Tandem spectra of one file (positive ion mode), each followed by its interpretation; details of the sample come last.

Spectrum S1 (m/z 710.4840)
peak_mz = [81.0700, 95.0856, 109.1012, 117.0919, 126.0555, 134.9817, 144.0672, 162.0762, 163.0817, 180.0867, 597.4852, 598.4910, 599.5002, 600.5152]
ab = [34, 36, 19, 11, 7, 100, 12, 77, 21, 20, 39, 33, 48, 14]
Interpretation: [M+Na]+ of C38H71O8P; a weak lead is CCCCCC=CCC=CCCCCCCCCCCCC(=O)OC(COC(=O)CCCCCCCCCCC)COP(=O)(O)OC or something close to it. What was isolated is the M+1 isotope of that ion. Estimated probability 0.51. Elutes at 5.1 min.

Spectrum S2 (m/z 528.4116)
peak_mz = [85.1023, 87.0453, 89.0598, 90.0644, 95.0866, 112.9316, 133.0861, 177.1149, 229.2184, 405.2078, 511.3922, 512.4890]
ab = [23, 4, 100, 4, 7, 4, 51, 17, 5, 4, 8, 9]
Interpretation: Tentative composition C26H58NO9+. This spectrum alone may not be enough to confirm it. Estimated probability 0.72. Elutes at 5.2 min.
Peaks: 89.0598 C4H9O2+ | 133.0861 C6H13O3+ | 177.1149 C11H15NO+•
Ranked candidates for C26H54O9 [M+NH4]+: CCCCCCCCCCOCCOCCOCCOCCOCCOCCOCCOCCO, p=0.36 | other, p=0.64

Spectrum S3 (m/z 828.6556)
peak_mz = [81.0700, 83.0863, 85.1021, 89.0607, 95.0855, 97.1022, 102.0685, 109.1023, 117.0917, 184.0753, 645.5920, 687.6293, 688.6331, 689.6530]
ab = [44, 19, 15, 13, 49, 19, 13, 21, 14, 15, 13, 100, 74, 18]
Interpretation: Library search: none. Formula: undetermined. Elutes at 5.3 min.

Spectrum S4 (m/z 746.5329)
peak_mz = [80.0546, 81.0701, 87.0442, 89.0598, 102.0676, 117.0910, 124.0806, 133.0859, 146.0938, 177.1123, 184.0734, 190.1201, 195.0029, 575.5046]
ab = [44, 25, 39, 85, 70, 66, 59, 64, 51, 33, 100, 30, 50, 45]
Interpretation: Tentative composition C40H77NO9P+. Estimated probability 0.50. Elutes at 5.5 min.
Peaks: 81.0701 C6H9+ | 87.0442 C4H7O2+ | 117.0910 C6H13O2+ | 184.0734 C5H15NO4P+ | 575.5046 C37H67O4+

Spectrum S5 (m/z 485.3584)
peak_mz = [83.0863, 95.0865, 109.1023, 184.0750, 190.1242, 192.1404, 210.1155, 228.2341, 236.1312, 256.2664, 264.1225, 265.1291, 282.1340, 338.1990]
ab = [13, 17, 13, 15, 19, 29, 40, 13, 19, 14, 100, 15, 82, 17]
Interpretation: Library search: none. Formula: undetermined. Elutes at 5.5 min.

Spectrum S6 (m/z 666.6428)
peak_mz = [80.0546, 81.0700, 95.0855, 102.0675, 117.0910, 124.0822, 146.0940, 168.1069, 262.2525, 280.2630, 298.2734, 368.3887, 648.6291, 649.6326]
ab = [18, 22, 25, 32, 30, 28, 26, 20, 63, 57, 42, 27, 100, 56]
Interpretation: C42H84NO4+; most likely C42H83NO4 as [M+H]+. No structure assigned. A better scan would help confirm this. Estimated probability 0.90. Elutes at 6.1 min.
Peaks: 81.0700 C6H9+ | 95.0855 C7H11+ | 117.0910 C6H13O2+ | 262.2525 C18H32N+ | 280.2630 C18H34NO+ | 298.2734 C18H36NO2+ | 368.3887 C24H50NO+ | 648.6291 C42H82NO3+ (loss of H2O)

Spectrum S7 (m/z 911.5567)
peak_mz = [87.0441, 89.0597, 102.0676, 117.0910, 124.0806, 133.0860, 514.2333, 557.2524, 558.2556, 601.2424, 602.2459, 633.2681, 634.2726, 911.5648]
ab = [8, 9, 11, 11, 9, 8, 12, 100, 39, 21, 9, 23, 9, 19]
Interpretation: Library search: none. Formula: undetermined. Elutes at 6.6 min.

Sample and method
Organism or sample type: Zea mays
Instrument: Q-Exactive
Preparation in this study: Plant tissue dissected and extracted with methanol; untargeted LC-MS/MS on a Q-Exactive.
Extract: methanol
Treatment: untreated control
Material: corn plant tissue
Study: Corn-Bacillus Interaction V
Accession: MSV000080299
